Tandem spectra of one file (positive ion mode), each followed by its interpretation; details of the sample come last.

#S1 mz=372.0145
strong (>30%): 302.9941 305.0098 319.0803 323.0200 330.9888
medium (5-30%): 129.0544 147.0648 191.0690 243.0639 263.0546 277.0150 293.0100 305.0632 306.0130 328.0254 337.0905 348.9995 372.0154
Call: Neutral losses: CO2 to 328.0254. Fragments with one fitting formula: 147.0648 C6H11O4+, 129.0544 C6H9O3+. Retention 179 s.

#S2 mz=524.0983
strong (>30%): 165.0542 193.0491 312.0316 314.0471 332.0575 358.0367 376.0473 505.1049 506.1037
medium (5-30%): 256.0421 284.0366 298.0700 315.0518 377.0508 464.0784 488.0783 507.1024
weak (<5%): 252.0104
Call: Neutral losses: 2 H2O to 488.0783, C2H4O2 to 464.0784. Retention 300 s.

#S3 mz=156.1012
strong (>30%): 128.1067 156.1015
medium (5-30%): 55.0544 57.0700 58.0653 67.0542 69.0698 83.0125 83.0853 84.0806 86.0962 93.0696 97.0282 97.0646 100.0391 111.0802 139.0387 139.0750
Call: Tentatively Bemegride, CCC1(C)CC(=O)NC(=O)C1 or a related isomer (C8H13NO2, [M+H]+). (p = 0.56). Retention 301 s.
Peak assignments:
- m/z 55.0544 C4H7+
- m/z 57.0700 C4H9+ (loss of C4H5NO2)
- m/z 58.0653 C3H8N+ (loss of C5H6O2)
- m/z 67.0542 C5H7+ (loss of C3H7NO2)
- m/z 69.0698 C5H9+ (loss of C3H5NO2)
- m/z 83.0125 C4H3O2+ (loss of C4H11N)
- m/z 83.0853 C6H11+ (loss of C2H3NO2)
- m/z 84.0806 C5H10N+ (loss of C3H4O2)
- m/z 86.0962 C5H12N+ (loss of C3H2O2)
- m/z 93.0696 C7H9+ (loss of CH5NO2)
- m/z 97.0282 C5H5O2+ (loss of C3H9N)
- m/z 97.0646 C6H9O+ (loss of C2H5NO)
- m/z 100.0391 C4H6NO2+ (loss of C4H8)
- m/z 111.0802 C7H11O+ (loss of CH3NO)
- m/z 128.1067 C7H14NO+ (loss of CO)
- m/z 139.0750 C8H11O2+ (loss of NH3)
- m/z 156.1015 precursor
Chance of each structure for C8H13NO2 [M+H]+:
- Bemegride, CCC1(C)CC(=O)NC(=O)C1 (0.35)
- 3,3-diethylpyrrolidine-2,5-dione, CCC1(CC)CC(=O)NC1=O (0.05)
- other (0.60)

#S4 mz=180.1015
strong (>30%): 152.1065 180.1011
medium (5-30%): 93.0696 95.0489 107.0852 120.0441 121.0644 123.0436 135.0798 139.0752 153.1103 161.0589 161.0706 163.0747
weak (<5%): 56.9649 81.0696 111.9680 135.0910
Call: C10H14NO2+; most likely C10H13NO2 as [M+H]+. No structure assigned. (p = 0.89). Retention 182 s.
Peak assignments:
- m/z 93.0696 C7H9+ (loss of C3H5NO2)
- m/z 95.0489 C6H7O+ (loss of C4H7NO)
- m/z 107.0852 C8H11+ (loss of C2H3NO2)
- m/z 120.0441 C7H6NO+ (loss of C3H8O)
- m/z 121.0644 C8H9O+ (loss of C2H5NO)
- m/z 123.0436 C7H7O2+ (loss of C3H7N)
- m/z 135.0798 C9H11O+ (loss of CH3NO)
- m/z 139.0752 C8H11O2+ (loss of C2H3N)
- m/z 152.1065 C9H14NO+ (loss of CO)
- m/z 163.0747 C10H11O2+ (loss of NH3)
- m/z 180.1011 precursor
Chance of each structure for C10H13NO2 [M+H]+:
- fusaric acid, CCCCc1ccc(C(=O)O)nc1 (0.24)
- other (0.76)

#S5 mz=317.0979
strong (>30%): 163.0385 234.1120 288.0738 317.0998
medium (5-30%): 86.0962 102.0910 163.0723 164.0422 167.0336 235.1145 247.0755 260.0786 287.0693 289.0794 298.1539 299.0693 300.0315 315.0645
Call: Fragments with one fitting formula: 102.0910 C5H12NO+, 86.0962 C5H12N+. Retention 221 s.

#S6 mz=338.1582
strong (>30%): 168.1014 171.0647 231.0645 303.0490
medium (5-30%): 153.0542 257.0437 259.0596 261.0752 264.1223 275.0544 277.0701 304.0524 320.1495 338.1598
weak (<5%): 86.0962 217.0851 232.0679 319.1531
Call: Fragments with one fitting formula: 171.0647 C8H11O4+, 153.0542 C8H9O3+. Retention 208 s.

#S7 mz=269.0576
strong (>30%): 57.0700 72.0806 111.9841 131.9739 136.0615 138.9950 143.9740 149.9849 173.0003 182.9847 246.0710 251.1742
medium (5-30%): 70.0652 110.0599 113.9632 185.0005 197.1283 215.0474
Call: Fragments with one fitting formula: 136.0615 C5H6N5+, 110.0599 C6H8NO+, 72.0806 C4H10N+, 70.0652 C4H8N+, 57.0700 C4H9+. Possible markers: 136.0615 (protonated adenine), 70.0652 (proline immonium). Retention 152 s.

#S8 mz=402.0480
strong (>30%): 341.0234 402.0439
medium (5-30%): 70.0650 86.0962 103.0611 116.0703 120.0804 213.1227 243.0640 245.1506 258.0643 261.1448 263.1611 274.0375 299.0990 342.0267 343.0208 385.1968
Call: Fragments with one fitting formula: 120.0804 C8H10N+, 116.0703 C5H10NO2+, 86.0962 C5H12N+, 70.0650 C4H8N+. Possible markers: 70.0650 (proline immonium). Retention 199 s.

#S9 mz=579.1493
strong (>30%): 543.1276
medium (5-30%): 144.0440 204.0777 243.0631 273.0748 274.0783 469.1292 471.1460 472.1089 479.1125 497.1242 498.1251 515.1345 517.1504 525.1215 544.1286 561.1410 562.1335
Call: Best ion formula, uncertain: C30H27O12+. (p = 0.56). Retention 276 s.
Peak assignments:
- m/z 273.0748 C15H13O5+
- m/z 479.1125 C29H19O7+
- m/z 543.1276 C30H23O10+ (loss of 2 H2O)

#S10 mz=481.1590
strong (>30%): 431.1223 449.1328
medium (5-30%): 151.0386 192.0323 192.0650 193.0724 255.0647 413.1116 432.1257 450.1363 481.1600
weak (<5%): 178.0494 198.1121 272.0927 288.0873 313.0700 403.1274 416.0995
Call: Best ion formula, uncertain: C25H25N2O8+. Another ion of the same compound would help confirm this. (p = 0.67). Retention 235 s.
Peak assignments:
- m/z 151.0386 C8H7O3+
- m/z 192.0650 C10H10NO3+
- m/z 255.0647 C15H11O4+
- m/z 413.1116 C24H17N2O5+ (loss of CH8O3)
- m/z 431.1223 C24H19N2O6+ (loss of CH6O2)
- m/z 449.1328 C24H21N2O7+ (loss of CH4O)
- m/z 481.1600 precursor

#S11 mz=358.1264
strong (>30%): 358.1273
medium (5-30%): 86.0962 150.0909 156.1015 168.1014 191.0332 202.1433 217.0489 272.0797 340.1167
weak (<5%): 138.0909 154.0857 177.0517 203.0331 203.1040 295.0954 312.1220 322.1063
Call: Neutral losses: H2O to 340.1167, 2 H2O to 322.1063, CH2O2 to 312.1220. Tentative formulas, best first: C19H20NO6+ (score 0.73, explains 79%). If right, neutral C19H19NO6, [M+H]+. If C19H20NO6+: peaks explained: 340.1167 C19H18NO5+, 322.1063 C19H16NO4+, 312.1220 C18H18NO4+, 295.0954 C18H15O4+, 217.0489 C12H9O4+, 203.0331 C11H7O4+, 191.0332 C10H7O4+, 168.1014 C9H14NO2+, 156.1015 C8H14NO2+, 154.0857 C8H12NO2+, 150.0909 C9H12NO+, 138.0909 C8H12NO+, 86.0962 C5H12N+. Retention 295 s.

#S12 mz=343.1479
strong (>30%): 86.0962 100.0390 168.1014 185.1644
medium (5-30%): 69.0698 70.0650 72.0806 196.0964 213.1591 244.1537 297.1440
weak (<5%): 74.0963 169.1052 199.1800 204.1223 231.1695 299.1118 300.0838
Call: Tentative formulas, best first: C15H23N2O7+ (score 0.77, explains 94%). If right, neutral C15H22N2O7, [M+H]+. If C15H23N2O7+: assigned ions: 297.1440 C14H21N2O5+, 244.1537 C12H22NO4+, 213.1591 C11H21N2O2+, 196.0964 C10H14NO3+, 168.1014 C9H14NO2+, 100.0390 C4H6NO2+, 86.0962 C5H12N+, 72.0806 C4H10N+, 70.0650 C4H8N+, 69.0698 C5H9+. Retention 190 s.

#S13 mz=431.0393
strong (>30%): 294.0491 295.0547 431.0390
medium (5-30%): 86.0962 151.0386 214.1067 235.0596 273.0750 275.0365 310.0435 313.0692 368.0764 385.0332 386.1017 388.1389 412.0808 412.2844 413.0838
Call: Fragments with one fitting formula: 86.0962 C5H12N+. Tentative formulas, best first: C15H17N2O9P2+ (score 0.15, explains 70%). Retention 250 s.

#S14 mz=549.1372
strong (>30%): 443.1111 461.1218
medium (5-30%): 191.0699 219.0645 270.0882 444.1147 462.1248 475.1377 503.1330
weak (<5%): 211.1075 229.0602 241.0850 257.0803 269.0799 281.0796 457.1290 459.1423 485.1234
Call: C29H25O11+; most likely C29H24O11 as [M+H]+. No structure assigned. (p = 0.85). Retention 219 s.
Peak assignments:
- m/z 191.0699 C11H11O3+
- m/z 219.0645 C12H11O4+
- m/z 269.0799 C16H13O4+
- m/z 281.0796 C17H13O4+
- m/z 443.1111 C26H19O7+
- m/z 459.1423 C27H23O7+ (loss of C2H2O4)
- m/z 461.1218 C26H21O8+ (loss of C3H4O3)
- m/z 475.1377 C27H23O8+ (loss of C2H2O3)
- m/z 503.1330 C28H23O9+ (loss of CH2O2)

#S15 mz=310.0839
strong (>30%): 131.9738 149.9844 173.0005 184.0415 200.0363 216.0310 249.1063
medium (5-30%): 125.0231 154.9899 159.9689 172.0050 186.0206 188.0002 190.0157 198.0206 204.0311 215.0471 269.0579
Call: Fragments with one fitting formula: 125.0231 C6H5O3+. Retention 141 s.

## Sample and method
Sample origin: Alternaria
Mass spectrometer: Q Exactive
Method: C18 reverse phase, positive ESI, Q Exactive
Time: 3 weeks
Material: fungal culture extract
Extract: ethyl acetate
Dataset: Chemical and Genetic Fungal Diversity
